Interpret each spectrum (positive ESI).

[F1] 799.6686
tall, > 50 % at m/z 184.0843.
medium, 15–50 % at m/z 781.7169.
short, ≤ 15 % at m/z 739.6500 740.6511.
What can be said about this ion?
Likely formula C46H91N2O6P ([M+H]+, ion C46H92N2O6P+). This scan alone may not settle the call. Retention 23.1 min.
Peak formulas, by exact mass: m/z 184.0843 C8H12N2O3+•; m/z 739.6500 C44H88N2O4P+ loss of C2H4O2

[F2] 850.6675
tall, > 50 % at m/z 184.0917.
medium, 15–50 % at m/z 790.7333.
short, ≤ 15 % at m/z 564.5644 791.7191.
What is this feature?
Composition C50H93NO7P+; not identified further. This scan alone may not settle the call. Much of the strong signal is not assigned to this ion. Retention 23.1 min.

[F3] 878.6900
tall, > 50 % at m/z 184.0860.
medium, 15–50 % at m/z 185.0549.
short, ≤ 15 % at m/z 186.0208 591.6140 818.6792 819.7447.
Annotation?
Best ion formula, uncertain: C52H95NO7P+. The selected precursor is its M+2 isotope peak. Retention 23.1 min.

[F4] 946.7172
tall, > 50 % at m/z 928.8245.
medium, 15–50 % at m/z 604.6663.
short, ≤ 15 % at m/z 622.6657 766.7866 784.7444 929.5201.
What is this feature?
Composition C52H100NO13+; not identified further. This scan alone may not settle the call. Much of the strong signal is not assigned to this ion. Retention 23.1 min.

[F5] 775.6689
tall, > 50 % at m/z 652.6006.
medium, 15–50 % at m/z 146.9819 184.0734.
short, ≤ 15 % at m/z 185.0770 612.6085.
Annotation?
Best ion formula, uncertain: C44H92N2O6P+. Retention 23.1 min.

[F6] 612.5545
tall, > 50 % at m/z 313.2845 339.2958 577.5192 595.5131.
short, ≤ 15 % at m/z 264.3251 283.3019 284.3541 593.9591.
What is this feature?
Composition C37H74NO5+; not identified further. This scan alone may not settle the call. Retention 23.3 min.

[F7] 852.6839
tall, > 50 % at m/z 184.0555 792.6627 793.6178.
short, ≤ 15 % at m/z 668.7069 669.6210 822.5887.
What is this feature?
Best ion formula, uncertain: C50H95NO7P+. This scan alone may not settle the call. Retention 23.3 min.

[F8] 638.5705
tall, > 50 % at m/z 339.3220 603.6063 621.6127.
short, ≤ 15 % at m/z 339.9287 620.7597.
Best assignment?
Best ion formula, uncertain: C39H76NO5+. This scan alone may not settle the call. Much of the strong signal is not assigned to this ion. Retention 23.4 min.

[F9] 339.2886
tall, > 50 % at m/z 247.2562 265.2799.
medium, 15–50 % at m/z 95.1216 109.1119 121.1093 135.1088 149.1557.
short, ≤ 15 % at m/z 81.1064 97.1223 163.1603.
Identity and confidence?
Composition C21H39O3+; not identified further. This scan alone may not settle the call. Retention 23.4 min.

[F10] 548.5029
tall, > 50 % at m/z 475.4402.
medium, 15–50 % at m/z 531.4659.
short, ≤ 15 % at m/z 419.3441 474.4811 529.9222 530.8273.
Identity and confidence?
Composition C35H66NO3+; not identified further. Class: Fatty Acyls. This scan alone may not settle the call. Retention 23.5 min.
Peak formulas, by exact mass: m/z 475.4402 C31H57NO2+•

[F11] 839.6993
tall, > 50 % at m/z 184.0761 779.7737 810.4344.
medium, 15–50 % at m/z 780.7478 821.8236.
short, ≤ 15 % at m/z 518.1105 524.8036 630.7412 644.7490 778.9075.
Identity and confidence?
Best ion formula, uncertain: C49H96N2O6P+. This scan alone may not settle the call. Much of the strong signal is not assigned to this ion. Retention 23.5 min.

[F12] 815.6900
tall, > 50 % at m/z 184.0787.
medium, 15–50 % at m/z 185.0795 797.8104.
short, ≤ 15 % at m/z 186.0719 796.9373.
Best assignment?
Best ion formula, uncertain: C47H94N2O6P+. The selected precursor is its M+2 isotope peak. Retention 23.5 min.

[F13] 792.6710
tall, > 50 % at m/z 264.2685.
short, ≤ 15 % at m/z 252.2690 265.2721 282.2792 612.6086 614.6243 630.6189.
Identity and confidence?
Probably HexCer 42:2;O2, C48H91NO8, as [M+H-H2O]+. Retention 23.5 min.
Peak formulas, by exact mass: m/z 252.2690 C17H34N+; m/z 264.2685 C18H34N+; m/z 282.2792 C18H36NO+; m/z 614.6243 C42H80NO+

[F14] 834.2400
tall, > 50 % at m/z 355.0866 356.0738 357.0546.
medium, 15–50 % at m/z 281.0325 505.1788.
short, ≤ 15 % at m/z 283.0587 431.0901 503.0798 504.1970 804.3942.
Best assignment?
Reads as siloxane background ion. This scan alone may not settle the call. Retention 23.6 min.

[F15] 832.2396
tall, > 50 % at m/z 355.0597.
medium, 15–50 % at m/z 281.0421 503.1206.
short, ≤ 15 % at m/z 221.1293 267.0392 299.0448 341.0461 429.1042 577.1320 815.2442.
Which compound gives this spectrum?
Reads as siloxane background ion. This scan alone may not settle the call. Retention 23.6 min.

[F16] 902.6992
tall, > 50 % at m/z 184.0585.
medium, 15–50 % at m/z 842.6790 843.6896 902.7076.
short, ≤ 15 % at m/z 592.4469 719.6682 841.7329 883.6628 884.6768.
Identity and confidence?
Best ion formula, uncertain: C54H97NO7P+. This scan alone may not settle the call. Retention 23.7 min.

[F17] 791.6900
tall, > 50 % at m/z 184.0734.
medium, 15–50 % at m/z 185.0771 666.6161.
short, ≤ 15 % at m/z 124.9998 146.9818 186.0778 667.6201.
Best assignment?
A weak lead: PE-Cer 43:0;O2, C45H93N2O6P, [M+H]+. The selected precursor is its M+2 isotope peak. Retention 23.7 min.

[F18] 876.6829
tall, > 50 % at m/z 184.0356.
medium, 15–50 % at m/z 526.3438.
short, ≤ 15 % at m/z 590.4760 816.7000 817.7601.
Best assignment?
Best ion formula, uncertain: C52H95NO7P+. This scan alone may not settle the call. Retention 23.8 min.

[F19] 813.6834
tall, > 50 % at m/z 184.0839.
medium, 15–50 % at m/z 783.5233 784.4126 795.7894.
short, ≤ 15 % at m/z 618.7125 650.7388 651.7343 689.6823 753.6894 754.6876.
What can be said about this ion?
Lipid SM 42:2;O2 (C47H93N2O6P, [M+H]+); chains and positions are not fixed. This scan alone may not settle the call. Retention 23.8 min.
Peak formulas, by exact mass: m/z 184.0839 C8H12N2O3+•

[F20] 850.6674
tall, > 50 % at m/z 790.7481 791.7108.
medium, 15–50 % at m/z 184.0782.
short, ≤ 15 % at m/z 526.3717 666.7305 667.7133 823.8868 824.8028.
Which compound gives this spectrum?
Best ion formula, uncertain: C50H93NO7P+. Much of the strong signal is not assigned to this ion. Retention 23.9 min.

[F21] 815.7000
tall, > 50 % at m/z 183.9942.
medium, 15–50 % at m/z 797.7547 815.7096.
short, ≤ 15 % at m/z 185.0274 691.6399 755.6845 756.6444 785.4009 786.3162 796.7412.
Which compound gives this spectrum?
Best ion formula, uncertain: C47H96N2O6P+. This scan alone may not settle the call. Retention 23.9 min.

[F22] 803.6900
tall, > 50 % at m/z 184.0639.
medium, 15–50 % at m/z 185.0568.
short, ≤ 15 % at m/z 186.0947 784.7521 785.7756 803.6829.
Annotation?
Best ion formula, uncertain: C46H94N2O6P+. The selected precursor is its M+2 isotope peak. Retention 23.9 min.

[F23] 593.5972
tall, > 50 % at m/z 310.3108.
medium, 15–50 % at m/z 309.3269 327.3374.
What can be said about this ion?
[M+H]+ of C38H76N2O2; probably CCCCCCCCCCCCCCCCCC(=O)NCCNC(=O)CCCCCCCCCCCCCCCCC or a near isomer. Class: Fatty Acyls. Retention 24.0 min.
Ranked candidates for C38H76N2O2 [M+H]+: CCCCCCCCCCCCCCCCCC(=O)NCCNC(=O)CCCCCCCCCCCCCCCCC 0.75; none of these 0.25
Peak formulas, by exact mass: m/z 309.3269 C20H41N2+; m/z 310.3108 C20H40NO+; m/z 327.3374 C20H43N2O+

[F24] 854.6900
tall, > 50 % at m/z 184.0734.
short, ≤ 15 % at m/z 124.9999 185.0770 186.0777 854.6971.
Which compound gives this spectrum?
Probably PC O-42:4, C50H94NO7P, as [M+H]+. The selected precursor is its M+2 isotope peak. Retention 24.0 min.

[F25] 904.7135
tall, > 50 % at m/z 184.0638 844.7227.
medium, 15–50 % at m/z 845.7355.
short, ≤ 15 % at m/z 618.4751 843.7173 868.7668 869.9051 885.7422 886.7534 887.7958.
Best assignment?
Best ion formula, uncertain: C54H99NO7P+. This scan alone may not settle the call. Retention 24.0 min.

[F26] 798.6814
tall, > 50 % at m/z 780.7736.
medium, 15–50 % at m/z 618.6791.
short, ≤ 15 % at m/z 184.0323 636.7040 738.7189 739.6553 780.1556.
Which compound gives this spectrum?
Composition C47H92NO8+; not identified further. This scan alone may not settle the call. Much of the strong signal is not assigned to this ion. Retention 24.1 min.

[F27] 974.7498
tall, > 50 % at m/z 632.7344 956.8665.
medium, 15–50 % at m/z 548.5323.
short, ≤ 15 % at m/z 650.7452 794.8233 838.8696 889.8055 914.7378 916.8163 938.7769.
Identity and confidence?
Best ion formula, uncertain: C54H104NO13+. This scan alone may not settle the call. Retention 24.1 min.

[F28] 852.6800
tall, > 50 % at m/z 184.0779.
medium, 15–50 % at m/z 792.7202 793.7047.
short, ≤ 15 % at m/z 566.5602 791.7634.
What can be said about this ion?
Best ion formula, uncertain: C50H95NO7P+. This scan alone may not settle the call. Much of the strong signal is not assigned to this ion. Retention 24.1 min.

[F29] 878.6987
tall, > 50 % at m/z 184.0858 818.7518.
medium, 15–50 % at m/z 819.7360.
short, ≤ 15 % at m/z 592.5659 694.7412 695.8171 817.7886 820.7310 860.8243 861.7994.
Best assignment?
Best ion formula, uncertain: C52H97NO7P+. This scan alone may not settle the call. Retention 24.1 min.

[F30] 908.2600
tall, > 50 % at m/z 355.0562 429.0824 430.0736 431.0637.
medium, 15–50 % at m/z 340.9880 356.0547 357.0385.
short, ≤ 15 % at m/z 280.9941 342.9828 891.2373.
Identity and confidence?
Reads as siloxane background ion. This scan alone may not settle the call. Retention 24.2 min.

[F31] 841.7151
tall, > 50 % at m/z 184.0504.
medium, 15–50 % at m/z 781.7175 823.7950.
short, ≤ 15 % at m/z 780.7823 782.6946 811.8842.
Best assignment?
Probably SM 44:2;O2, C49H97N2O6P, as [M+H]+. This scan alone may not settle the call. Retention 24.2 min.

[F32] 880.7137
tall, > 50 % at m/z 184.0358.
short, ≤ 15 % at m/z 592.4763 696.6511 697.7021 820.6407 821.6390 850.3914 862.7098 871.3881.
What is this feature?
Best ion formula, uncertain: C52H99NO7P+. This scan alone may not settle the call. Retention 24.3 min.

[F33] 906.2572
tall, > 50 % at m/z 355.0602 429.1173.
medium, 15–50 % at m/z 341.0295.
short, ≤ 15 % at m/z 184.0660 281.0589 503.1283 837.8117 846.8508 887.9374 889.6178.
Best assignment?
Reads as siloxane background ion. This scan alone may not settle the call. Retention 24.3 min.

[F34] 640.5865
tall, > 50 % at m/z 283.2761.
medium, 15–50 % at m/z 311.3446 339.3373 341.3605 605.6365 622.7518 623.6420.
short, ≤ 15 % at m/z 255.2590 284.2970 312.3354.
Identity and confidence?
Best ion formula, uncertain: C39H78NO5+. This scan alone may not settle the call. Much of the strong signal is not assigned to this ion. Retention 24.4 min.

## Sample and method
MS platform: LTQ Velos ETD
Method: LC-MS/MS lipidomics, positive mode
Run type: pooled QC
Dataset: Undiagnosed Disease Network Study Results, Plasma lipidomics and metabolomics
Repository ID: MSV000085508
